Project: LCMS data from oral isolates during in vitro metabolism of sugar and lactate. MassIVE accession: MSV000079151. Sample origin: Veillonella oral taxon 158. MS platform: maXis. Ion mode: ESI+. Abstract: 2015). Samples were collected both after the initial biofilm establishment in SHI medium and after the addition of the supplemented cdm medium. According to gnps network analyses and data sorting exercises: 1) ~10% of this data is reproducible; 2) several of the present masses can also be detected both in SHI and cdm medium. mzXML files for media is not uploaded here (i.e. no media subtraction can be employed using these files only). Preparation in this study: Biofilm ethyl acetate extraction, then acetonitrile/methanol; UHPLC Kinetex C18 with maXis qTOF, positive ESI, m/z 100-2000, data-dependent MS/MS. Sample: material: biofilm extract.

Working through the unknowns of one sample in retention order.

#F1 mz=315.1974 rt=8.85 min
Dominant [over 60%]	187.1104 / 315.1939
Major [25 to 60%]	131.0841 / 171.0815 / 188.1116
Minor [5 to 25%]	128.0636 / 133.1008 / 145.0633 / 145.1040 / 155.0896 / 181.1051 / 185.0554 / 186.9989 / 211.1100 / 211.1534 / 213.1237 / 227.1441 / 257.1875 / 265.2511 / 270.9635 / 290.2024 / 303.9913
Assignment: Ion C20H27O3+, likely [M+H]+ of C20H26O3; structure open.

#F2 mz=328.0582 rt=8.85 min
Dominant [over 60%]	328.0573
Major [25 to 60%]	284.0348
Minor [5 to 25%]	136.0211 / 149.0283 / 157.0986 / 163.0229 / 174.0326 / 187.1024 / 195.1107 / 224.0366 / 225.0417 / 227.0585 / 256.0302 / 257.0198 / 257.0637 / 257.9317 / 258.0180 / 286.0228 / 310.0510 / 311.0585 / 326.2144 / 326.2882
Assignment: No formula scored well. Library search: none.

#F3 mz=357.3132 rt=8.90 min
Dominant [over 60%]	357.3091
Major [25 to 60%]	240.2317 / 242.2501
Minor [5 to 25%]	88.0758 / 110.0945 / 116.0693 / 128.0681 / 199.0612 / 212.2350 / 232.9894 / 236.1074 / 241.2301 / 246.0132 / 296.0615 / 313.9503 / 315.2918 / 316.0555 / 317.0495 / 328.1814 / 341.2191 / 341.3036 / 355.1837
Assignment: Small ions: 116.0693 C5H10NO2+, 88.0758 C4H10NO+. Ranked ion formulas (unconfirmed): C20H41N2O3+ (39% of fragment height). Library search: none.

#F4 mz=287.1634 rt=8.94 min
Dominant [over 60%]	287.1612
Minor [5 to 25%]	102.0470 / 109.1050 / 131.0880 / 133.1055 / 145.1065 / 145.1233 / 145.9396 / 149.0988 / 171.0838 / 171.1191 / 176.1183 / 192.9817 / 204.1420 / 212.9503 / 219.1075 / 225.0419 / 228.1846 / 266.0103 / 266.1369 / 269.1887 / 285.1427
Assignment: Ion formula probably C13H23N2O5+. This spectrum alone may not be enough to confirm it.

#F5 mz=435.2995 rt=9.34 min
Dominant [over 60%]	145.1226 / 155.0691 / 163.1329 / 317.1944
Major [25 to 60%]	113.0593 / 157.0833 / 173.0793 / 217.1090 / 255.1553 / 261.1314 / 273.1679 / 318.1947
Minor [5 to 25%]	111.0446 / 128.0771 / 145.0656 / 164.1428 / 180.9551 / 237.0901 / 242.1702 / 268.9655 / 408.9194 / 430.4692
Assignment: Ion formula probably C22H43O8+. Confidence 0.84.
Chance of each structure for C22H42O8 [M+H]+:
- Bis[2-(2-butoxyethoxy)ethyl] hexandioate, CCCCOCCOCCOC(=O)CCCCC(=O)OCCOCCOCCCC, p=0.31
- CCCCCCCCCCCC(=O)OCC(O)C1OCC(OCCO)C1OCCO, p=0.05
- bis[2-(4-ethoxybutoxy)ethyl] hexanedioate, CCOCCCCOCCOC(=O)CCCCC(=O)OCCOCCCCOCC, p=0.04
- bis[2-(2-butan-2-yloxyethoxy)ethyl] hexanedioate, CCC(C)OCCOCCOC(=O)CCCCC(=O)OCCOCCOC(C)CC, p=0.04
- none of these, p=0.56
Peak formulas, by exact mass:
- m/z 111.0446 C6H7O2+
- m/z 113.0593 C6H9O2+
- m/z 145.0656 C10H9O+
- m/z 145.1226 C8H17O2+
- m/z 155.0691 C8H11O3+
- m/z 163.1329 C8H19O3+
- m/z 173.0793 C8H13O4+
- m/z 217.1090 C10H17O5+
- m/z 261.1314 C12H21O6+
- m/z 273.1679 C14H25O5+
- m/z 317.1944 C16H29O6+

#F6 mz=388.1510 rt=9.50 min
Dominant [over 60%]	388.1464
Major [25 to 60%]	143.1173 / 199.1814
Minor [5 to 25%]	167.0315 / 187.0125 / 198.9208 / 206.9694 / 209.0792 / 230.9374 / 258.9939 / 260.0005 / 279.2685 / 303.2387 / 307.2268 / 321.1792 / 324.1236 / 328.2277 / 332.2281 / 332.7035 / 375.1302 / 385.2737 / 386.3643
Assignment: Composition C18H27N3NaOS2+; not identified further. Another ion of the same compound would help confirm this.

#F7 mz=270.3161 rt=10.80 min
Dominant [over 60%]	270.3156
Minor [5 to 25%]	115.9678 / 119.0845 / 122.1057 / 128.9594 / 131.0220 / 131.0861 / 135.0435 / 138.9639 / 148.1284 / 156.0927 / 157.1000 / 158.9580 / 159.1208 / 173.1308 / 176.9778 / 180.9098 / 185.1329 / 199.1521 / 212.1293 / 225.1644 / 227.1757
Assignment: Ion formula probably C18H40N+.

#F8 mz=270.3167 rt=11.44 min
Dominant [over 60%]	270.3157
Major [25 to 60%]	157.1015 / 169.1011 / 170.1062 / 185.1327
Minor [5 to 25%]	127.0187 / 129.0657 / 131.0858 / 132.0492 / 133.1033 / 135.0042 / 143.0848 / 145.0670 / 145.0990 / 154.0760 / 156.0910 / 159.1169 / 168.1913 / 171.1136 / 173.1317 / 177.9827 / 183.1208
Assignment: Ion formula probably C18H40N+. Much of the strong signal is not assigned to this ion.

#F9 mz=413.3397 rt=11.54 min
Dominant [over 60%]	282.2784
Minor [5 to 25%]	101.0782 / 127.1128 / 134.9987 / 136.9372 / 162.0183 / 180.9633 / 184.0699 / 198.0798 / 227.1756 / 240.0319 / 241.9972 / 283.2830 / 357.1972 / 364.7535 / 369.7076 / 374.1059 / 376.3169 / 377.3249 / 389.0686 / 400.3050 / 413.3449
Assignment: Ranked ion formulas (unconfirmed): C23H45N2O4+ (37% of fragment height). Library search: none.

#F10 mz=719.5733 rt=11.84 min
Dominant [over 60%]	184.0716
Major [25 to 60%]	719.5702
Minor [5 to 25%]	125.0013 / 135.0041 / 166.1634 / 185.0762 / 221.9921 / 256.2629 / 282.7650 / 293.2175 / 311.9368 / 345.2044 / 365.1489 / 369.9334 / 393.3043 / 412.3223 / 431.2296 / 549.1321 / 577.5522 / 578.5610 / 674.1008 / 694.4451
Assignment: Ion formula probably C39H80N2O7P+. This scan alone may not settle the call. Confidence 0.88.
Peak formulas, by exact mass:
- m/z 125.0013 C2H6O4P+
- m/z 184.0716 C5H15NO4P+
- m/z 256.2629 C16H34NO+
- m/z 719.5702 C39H80N2O7P+ (precursor)

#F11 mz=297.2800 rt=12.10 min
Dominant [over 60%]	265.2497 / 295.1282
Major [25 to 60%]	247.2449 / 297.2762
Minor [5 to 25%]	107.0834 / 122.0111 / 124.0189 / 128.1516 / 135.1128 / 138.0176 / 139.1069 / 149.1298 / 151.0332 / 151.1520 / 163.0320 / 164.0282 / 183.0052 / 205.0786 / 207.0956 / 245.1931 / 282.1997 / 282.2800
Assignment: Ion formula probably C19H37O2+. Much of the strong signal is not assigned to this ion.

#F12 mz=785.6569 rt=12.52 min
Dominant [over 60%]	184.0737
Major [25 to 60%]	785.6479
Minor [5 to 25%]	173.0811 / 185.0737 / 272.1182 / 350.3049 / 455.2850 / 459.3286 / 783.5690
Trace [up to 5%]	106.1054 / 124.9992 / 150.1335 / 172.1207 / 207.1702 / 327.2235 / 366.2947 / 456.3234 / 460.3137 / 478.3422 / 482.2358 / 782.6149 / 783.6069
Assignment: Likely the lipid SM 40:2;O2 (C45H89N2O6P, [M+H]+). Confidence 0.87.
Peak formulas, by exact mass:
- m/z 350.3049 C22H40NO2+
- m/z 459.3286 C24H48N2O4P+
- m/z 785.6479 C45H90N2O6P+ (precursor)

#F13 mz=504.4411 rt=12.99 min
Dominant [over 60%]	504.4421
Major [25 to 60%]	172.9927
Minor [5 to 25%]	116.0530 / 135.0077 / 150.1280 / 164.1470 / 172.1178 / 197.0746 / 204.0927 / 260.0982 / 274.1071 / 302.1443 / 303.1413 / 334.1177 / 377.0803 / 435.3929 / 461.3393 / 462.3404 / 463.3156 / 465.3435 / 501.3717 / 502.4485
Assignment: Small ions: 150.1280 C10H16N+. No formula scored well. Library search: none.

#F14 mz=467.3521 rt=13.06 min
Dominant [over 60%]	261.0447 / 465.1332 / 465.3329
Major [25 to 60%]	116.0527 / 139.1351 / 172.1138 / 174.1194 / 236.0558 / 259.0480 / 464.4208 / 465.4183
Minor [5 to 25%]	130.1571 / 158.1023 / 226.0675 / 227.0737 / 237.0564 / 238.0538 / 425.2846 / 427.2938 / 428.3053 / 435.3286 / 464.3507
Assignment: Small ions: 130.1571 C8H20N+. No formula scored well. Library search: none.

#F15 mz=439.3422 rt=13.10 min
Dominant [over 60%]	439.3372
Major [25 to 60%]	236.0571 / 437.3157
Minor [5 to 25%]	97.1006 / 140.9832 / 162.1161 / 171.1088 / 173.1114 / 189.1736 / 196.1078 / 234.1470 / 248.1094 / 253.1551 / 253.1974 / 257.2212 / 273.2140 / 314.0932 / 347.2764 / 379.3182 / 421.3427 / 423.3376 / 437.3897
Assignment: Precursor loses C2H4O2 to 379.3182. Small ions: 97.1006 C7H13+. No formula scored well. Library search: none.

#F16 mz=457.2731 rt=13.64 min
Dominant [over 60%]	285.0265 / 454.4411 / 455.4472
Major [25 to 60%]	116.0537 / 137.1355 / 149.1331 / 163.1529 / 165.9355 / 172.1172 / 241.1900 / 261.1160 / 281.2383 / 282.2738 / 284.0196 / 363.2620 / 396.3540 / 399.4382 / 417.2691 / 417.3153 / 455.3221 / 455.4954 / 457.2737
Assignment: Precursor loses C6H8O6 to 281.2383. Small ions: 149.1331 C11H17+. No formula scored well. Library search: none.

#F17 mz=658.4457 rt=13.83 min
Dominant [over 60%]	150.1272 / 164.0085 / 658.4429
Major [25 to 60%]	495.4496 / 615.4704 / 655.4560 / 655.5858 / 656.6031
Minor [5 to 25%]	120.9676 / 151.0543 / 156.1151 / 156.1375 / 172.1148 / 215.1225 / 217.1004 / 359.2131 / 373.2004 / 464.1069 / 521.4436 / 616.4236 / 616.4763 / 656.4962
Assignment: A weak lead: PE 28:0, C33H66NO8P, [M+Na]+. Another ion of the same compound would help confirm this. Confidence 0.65.
Peak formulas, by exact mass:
- m/z 120.9676 C2H2O4P+
- m/z 150.1272 C10H16N+
- m/z 151.0543 C12H7+
- m/z 156.1375 C9H18NO+
- m/z 215.1225 C9H20NaO4+
- m/z 373.2004 C15H34O8P+
- m/z 616.4236 C31H64NNaO7P+ loss of C2H2O
- m/z 658.4429 C33H66NNaO8P+ (precursor)

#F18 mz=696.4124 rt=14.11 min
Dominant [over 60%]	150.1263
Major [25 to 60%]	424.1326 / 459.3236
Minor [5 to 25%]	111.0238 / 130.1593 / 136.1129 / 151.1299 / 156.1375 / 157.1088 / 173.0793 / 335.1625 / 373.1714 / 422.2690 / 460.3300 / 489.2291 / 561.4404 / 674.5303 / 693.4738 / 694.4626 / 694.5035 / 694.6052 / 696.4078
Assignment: Small ions: 136.1129 C9H14N+, 130.1593 C8H20N+. No formula scored well. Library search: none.

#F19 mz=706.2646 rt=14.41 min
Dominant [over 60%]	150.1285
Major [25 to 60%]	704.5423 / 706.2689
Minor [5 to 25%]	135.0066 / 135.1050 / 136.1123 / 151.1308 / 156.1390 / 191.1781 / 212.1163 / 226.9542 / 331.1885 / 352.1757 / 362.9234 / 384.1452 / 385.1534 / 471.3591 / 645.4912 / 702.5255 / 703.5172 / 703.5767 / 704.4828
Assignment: Small ions: 150.1285 C10H16N+, 136.1123 C9H14N+. No formula scored well. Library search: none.

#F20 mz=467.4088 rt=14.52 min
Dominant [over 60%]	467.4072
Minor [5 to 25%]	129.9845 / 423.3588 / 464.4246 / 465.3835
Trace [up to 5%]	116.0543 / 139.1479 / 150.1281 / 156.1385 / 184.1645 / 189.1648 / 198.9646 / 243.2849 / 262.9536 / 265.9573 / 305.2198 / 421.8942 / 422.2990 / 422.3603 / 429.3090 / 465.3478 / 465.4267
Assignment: Small ions: 150.1281 C10H16N+, 139.1479 C10H19+. No formula scored well. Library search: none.
